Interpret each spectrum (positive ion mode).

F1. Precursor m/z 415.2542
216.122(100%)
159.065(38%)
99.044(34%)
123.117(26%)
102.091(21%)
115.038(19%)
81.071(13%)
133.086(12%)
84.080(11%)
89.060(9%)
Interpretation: Low-mass fragments fit 123.117 C9H15+, 115.038 C5H7O3+, 89.060 C4H9O2+, 84.080 C5H10N+, 81.071 C6H9+. Tentative formulas, best first: C19H35N4O6+, score 0.10. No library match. tR 252 s.

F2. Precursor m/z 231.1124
137.071(100%) <C7H9N2O+ (C6H6O lost)>
121.065(70%) <C8H9O+>
109.076(46%) <C6H9N2+>
79.021(28%)
144.044(25%) <C9H6NO+ (C4H9NO lost)>
231.113(25%) <C13H15N2O2+ (precursor)>
111.055(24%) <C5H7N2O+>
105.044(23%) <C6H5N2+>
91.054(20%) <C7H7+>
103.054(18%) <C8H7+>
Interpretation: C13H15N2O2+; most likely C13H14N2O2 as [M+H]+. No structure assigned. Class: Phenol ethers. A better scan would help confirm this. tR 268 s.
Possible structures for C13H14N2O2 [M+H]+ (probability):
6-methyl-2-(2-phenoxyethyl)pyridazin-3-one, Cc1ccc(=O)n(CCOc2ccccc2)n1 0.13
other 0.87

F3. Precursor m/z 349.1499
349.150(100%) <C16H21N4O5+ (precursor)>
215.092(37%) <C11H11N4O+>
172.086(22%) <C10H10N3+>
100.112(8%) <C6H14N+>
232.095(6%)
145.076(3%) <C9H9N2+>
234.111(2%) <C13H16NO3+>
146.058(2%)
Interpretation: Ion formula probably C16H21N4O5+. tR 263 s.

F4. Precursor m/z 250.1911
250.190(100%) <C14H24N3O+ (precursor)>
191.154(56%) <C12H19N2+ (C2H5NO lost)>
136.099(46%) <C8H12N2+•>
208.181(15%) <C12H22N3+ (C2H2O lost)>
135.091(13%) <C8H11N2+>
94.064(8%)
137.105(7%)
192.156(5%)
132.059(4%)
212.061(4%)
Interpretation: C14H24N3O+; most likely C14H23N3O as [M+H]+. No structure assigned. tR 272 s.
Possible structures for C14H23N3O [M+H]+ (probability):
CC(=O)NCCCCCc1nc(C)c(C)nc1C (in silico) 0.15
other 0.85

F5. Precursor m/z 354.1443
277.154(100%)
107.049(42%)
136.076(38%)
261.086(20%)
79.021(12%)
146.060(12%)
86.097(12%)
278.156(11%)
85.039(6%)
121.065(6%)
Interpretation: Low-mass fragments fit 136.076 C8H10NO+, 121.065 C8H9O+, 86.097 C5H12N+, 85.039 C3H5N2O+. Possible markers: 136.076 (tyrosine immonium). No formula scored well. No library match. tR 257 s.

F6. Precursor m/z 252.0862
120.044(100%) <C7H6NO+>
92.049(19%) <C6H6N+>
138.054(16%) <C7H8NO2+>
115.086(12%)
134.060(10%) <C8H8NO+>
121.046(8%)
91.054(7%) <C7H7+>
164.070(5%) <C9H10NO2+ (C3H4O3 lost)>
133.078(5%)
195.092(4%)
Interpretation: Ion formula probably C12H14NO5+. tR 262 s.

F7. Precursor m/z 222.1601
163.123(100%) <C10H15N2+ (C2H5NO lost)>
108.068(34%) <C6H8N2+•>
180.149(26%) <C10H18N3+ (C2H2O lost)>
146.060(22%)
222.159(20%) <C12H20N3O+ (precursor)>
128.049(11%)
121.076(11%) <C7H9N2+>
133.074(8%) <C8H9N2+ (C4H11NO lost)>
107.060(8%) <C6H7N2+>
164.125(8%)
Interpretation: Ion formula probably C12H20N3O+. This spectrum alone may not be enough to confirm it. tR 265 s.

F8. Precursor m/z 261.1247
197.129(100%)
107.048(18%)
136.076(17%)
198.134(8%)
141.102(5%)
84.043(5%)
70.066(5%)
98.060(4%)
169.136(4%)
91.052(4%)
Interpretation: Ion formula probably C14H17N2O3+. tR 177 s.

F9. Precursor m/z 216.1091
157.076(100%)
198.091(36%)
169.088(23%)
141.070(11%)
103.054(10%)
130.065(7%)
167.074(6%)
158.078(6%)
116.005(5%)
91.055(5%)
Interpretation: Low-mass fragments fit 103.054 C8H7+. No formula scored well. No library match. tR 221 s.

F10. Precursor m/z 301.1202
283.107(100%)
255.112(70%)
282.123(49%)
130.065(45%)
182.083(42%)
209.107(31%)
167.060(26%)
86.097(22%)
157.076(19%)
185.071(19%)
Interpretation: Low-mass fragments fit 130.065 C9H8N+, 86.097 C5H12N+. Possible markers: 130.065 (indole methylene), 86.097 (leucine or isoleucine immonium). No formula scored well. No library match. tR 236 s.

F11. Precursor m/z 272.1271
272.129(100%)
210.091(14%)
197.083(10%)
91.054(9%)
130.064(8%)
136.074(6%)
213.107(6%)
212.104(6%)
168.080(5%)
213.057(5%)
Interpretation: C16H18NO3+; most likely C16H17NO3 as [M+H]+. No structure assigned. tR 269 s.

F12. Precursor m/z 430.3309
430.331(100%) <C27H44NO3+ (precursor)>
98.096(10%) <C6H12N+>
428.315(1%)
187.087(1%)
Interpretation: Ion formula probably C27H44NO3+. tR 275 s.

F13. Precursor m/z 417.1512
166.072(100%) <C6H8N5O+>
120.044(33%) <C7H6NO+>
252.086(10%)
149.045(7%)
167.073(4%)
167.056(4%) <C6H7N4O2+>
Interpretation: Ion formula probably C18H21N6O6+. Class: Purine nucleosides. tR 221 s.

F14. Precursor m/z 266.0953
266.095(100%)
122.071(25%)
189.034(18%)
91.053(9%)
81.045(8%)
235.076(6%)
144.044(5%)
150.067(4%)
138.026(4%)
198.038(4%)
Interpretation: Tentative formulas, best first: C12H16N3O2S+, score 0.76. Top candidate: [M+H]+ of C12H15N3O2S. Under C12H16N3O2S+: main product ions: 144.044 C9H6NO+, 122.071 C6H8N3+, 91.053 C7H7+, 81.045 C4H5N2+. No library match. tR 290 s.

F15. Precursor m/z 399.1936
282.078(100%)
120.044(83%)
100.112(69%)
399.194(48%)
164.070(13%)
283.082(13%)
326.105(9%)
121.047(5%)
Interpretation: Low-mass fragments fit 100.112 C6H14N+. Tentative formulas, best first: C19H31N2O5S+, score 0.24; C22H28ClN4O+, score 0.09. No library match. tR 248 s.

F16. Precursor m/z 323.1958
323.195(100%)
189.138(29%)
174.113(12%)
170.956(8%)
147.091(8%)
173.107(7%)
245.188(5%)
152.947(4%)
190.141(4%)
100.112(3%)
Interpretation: Low-mass fragments fit 100.112 C6H14N+. Tentative formulas, best first: C17H27N2O4+, score 0.38. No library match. tR 237 s.

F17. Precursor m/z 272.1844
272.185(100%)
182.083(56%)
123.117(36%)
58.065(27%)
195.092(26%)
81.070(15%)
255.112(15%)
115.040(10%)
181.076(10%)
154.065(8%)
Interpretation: C14H26NO4+; most likely C14H25NO4 as [M+H]+. No structure assigned. tR 224 s.

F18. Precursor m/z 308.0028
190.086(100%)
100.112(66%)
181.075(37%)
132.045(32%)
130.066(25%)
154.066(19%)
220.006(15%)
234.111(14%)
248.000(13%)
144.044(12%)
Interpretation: Low-mass fragments fit 100.112 C6H14N+. No formula scored well. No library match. tR 269 s.

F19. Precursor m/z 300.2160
86.096(100%) <C5H12N+>
300.216(86%) <C16H30NO4+ (precursor)>
283.107(36%)
255.112(32%)
182.083(20%)
123.117(20%) <C9H15+>
209.107(12%)
167.060(8%)
81.070(7%) <C6H9+>
195.091(6%)
Interpretation: C16H30NO4+; most likely C16H29NO4 as [M+H]+. No structure assigned. A better scan would help confirm this. tR 234 s.
Possible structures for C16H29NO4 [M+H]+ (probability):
CCN1C(C)(C)CC(OC(=O)CCC(=O)OC)CC1(C)C 0.28
CCN1C(C)(C)CC(OC(=O)CCCC(=O)O)CC1(C)C (in silico) 0.09
other 0.63

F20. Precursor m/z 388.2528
133.085(100%) <C6H13O3+>
89.060(68%) <C4H9O2+>
371.225(45%) <C16H35O9+ (NH3 lost)>
177.112(43%) <C8H17O4+>
45.034(9%) <C2H5O+>
372.228(8%)
221.140(5%)
100.112(4%)
Interpretation: Likely Octaethylene glycol, OCCOCCOCCOCCOCCOCCOCCOCCO (C16H34O9, [M+NH4]+). Class: Organooxygen compounds. tR 234 s.
Possible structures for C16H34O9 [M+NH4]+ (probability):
Octaethylene glycol, OCCOCCOCCOCCOCCOCCOCCOCCO 0.90
other 0.10

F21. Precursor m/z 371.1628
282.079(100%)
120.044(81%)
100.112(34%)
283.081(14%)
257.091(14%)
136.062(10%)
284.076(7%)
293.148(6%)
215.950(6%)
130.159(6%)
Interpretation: Low-mass fragments fit 130.159 C8H20N+, 100.112 C6H14N+. No formula scored well. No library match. tR 224 s.

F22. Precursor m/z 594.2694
130.065(100%) <C9H8N+>
350.149(67%) <C20H20N3O3+>
245.127(34%) <C14H17N2O2+>
351.151(10%)
131.068(6%)
Interpretation: [M+H]+ of C34H35N5O5; a weak lead is O=C1NC(Cc2cccc(O)c2)C(=O)N2CCCC2C(=O)NC(Cc2ccccc2)C(=O)NC1Cc1c[nH]c2ccccc12 or something close to it. Class: Carboxylic acids and derivatives. tR 291 s.

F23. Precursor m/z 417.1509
252.086(100%)
166.072(62%) <C6H8N5O+>
120.044(59%) <C7H6NO+>
211.144(26%)
138.055(11%) <C7H8NO2+>
253.089(8%)
149.046(6%) <C6H5N4O+>
Interpretation: Ion formula probably C18H21N6O6+. Class: Purine nucleosides. tR 262 s.

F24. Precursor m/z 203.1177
203.118(100%) <C12H15N2O+ (precursor)>
172.111(28%)
125.071(27%) <C6H9N2O+ (C6H6 lost)>
81.045(18%) <C4H5N2+>
146.096(13%) <C10H12N+ (C2H3NO lost)>
91.054(12%) <C7H7+>
174.091(8%) <C11H12NO+ (CH3N lost)>
159.091(8%) <C10H11N2+ (C2H4O lost)>
144.080(6%) <C10H10N+ (C2H5NO lost)>
147.105(5%)
Interpretation: C12H15N2O+; most likely C12H14N2O as [M+H]+. No structure assigned. tR 193 s.

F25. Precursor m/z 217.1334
172.112(100%) <C12H14N+ (CH3NO lost)>
150.077(92%)
199.049(32%)
217.134(24%) <C13H17N2O+ (precursor)>
105.069(22%) <C8H9+>
70.065(22%) <C4H8N+>
120.081(19%) <C8H10N+ (C5H7NO lost)>
103.055(16%) <C8H7+>
105.045(16%) <C6H5N2+>
91.054(12%) <C7H7+>
Interpretation: Ion formula probably C13H17N2O+. tR 275 s.

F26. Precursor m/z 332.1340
216.088(100%) <C10H10N5O+>
148.062(43%) <C6H6N5+>
81.034(31%) <C5H5O+>
217.091(7%)
Interpretation: Likely N6-MFF-dA, OCC1OC(n2cnc3c(NCc4ccco4)ncnc32)CC1O (C15H17N5O4, [M+H]+). Class: Imidazopyrimidines. tR 259 s.
Possible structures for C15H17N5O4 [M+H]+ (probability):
N6-MFF-dA, OCC1OC(n2cnc3c(NCc4ccco4)ncnc32)CC1O 0.78
other 0.22

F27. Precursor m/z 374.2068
100.112(100%) <C6H14N+>
257.091(60%) <C14H13N2O3+>
374.207(33%) <C20H28N3O4+ (precursor)>
301.117(20%) <C16H17N2O4+ (C4H11N lost)>
198.054(19%) <C12H8NO2+>
170.059(9%) <C11H8NO+>
120.045(7%) <C7H6NO+>
258.096(4%)
72.081(4%) <C4H10N+>
Interpretation: C20H28N3O4+; most likely C20H27N3O4 as [M+H]+. No structure assigned. tR 223 s.

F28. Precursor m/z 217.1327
121.065(100%) <C8H9O+ (C5H8N2 lost)>
97.076(60%) <C5H9N2+>
217.133(26%) <C13H17N2O+ (precursor)>
105.044(22%) <C6H5N2+>
157.075(21%) <C10H9N2+ (C3H8O lost)>
103.055(20%) <C8H7+>
91.054(17%) <C7H7+>
95.049(10%) <C6H7O+>
93.070(5%) <C7H9+>
Interpretation: C13H17N2O+; most likely C13H16N2O as [M+H]+. No structure assigned. tR 214 s.

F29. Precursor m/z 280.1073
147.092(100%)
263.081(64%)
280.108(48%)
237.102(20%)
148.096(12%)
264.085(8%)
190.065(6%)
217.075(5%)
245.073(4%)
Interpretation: Ion formula probably C16H14N3O2+. tR 217 s.

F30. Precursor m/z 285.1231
267.113(100%) <C16H15N2O2+ (H2O lost)>
130.065(90%) <C9H8N+>
167.060(37%) <C11H7N2+>
223.087(18%) <C14H11N2O+ (C2H6O2 lost)>
185.071(16%) <C11H9N2O+>
121.066(11%) <C8H9O+>
268.115(11%)
195.091(10%) <C13H11N2+ (C3H6O3 lost)>
182.086(9%)
206.084(9%)
Interpretation: C16H17N2O3+; most likely C16H16N2O3 as [M+H]+. No structure assigned. tR 292 s.
Possible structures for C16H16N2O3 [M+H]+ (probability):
Fusarindole D, O=C(CCC(O)CO)c1nccc2c1[nH]c1ccccc12 0.28
Fusarindole E, O=C(c1nccc2c1[nH]c1ccccc12)C(O)CCCO 0.06
CC(O)C(O)CC(=O)c1nccc2c1[nH]c1ccccc12 (in silico) 0.04
other 0.62

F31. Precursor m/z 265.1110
265.111(100%) <C12H17N4OS+ (precursor)>
149.082(19%) <C7H9N4+>
234.093(13%) <C11H14N4S+•>
176.040(2%) <C9H8N2S+•>
233.085(2%) <C11H13N4S+ (CH4O lost)>
150.037(2%) <C8H8NS+>
189.102(1%) <C11H13N2O+ (CH4N2S lost)>
143.060(1%) <C9H7N2+>
201.114(1%) <C11H13N4+ (CH4OS lost)>
81.044(1%) <C4H5N2+>
Interpretation: Ion formula probably C12H17N4OS+. tR 200 s.

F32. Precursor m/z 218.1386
150.078(100%) <C6H8N5+ (C5H8 lost)>
121.065(21%)
218.135(8%)
133.052(7%) <C6H5N4+ (C5H11N lost)>
105.045(5%) <C6H5N2+>
120.081(5%) <C8H10N+ (C3H6N4 lost)>
201.150(5%)
202.110(5%)
201.102(4%)
69.070(4%) <C5H9+>
Interpretation: Tentatively N6-Cyclopentyl-9-methyladenine, Cn1cnc2c(NC3CCCC3)ncnc21 (C11H15N5, [M+H]+). tR 256 s.
Possible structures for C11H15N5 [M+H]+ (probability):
N6-Cyclopentyl-9-methyladenine, Cn1cnc2c(NC3CCCC3)ncnc21 0.67
other 0.33

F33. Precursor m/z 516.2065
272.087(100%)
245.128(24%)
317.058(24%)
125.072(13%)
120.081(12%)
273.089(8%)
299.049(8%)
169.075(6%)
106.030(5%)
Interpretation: Low-mass fragments fit 125.072 C6H9N2O+, 120.081 C8H10N+. Tentative formulas, best first: C24H30N5O8+, score 0.11. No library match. tR 288 s.

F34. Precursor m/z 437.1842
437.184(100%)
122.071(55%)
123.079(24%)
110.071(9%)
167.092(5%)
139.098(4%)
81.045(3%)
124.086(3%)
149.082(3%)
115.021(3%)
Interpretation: Low-mass fragments fit 81.045 C4H5N2+. Tentative formulas, best first: C20H29N4O5S+, score 0.09. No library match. tR 225 s.

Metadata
Organism: Streptomyces sp. BRA-346
Acquired on: ESI-qQTOF Impact II
Dose: 100 uM
Treatment: procaine
Medium: A1 medium
Project: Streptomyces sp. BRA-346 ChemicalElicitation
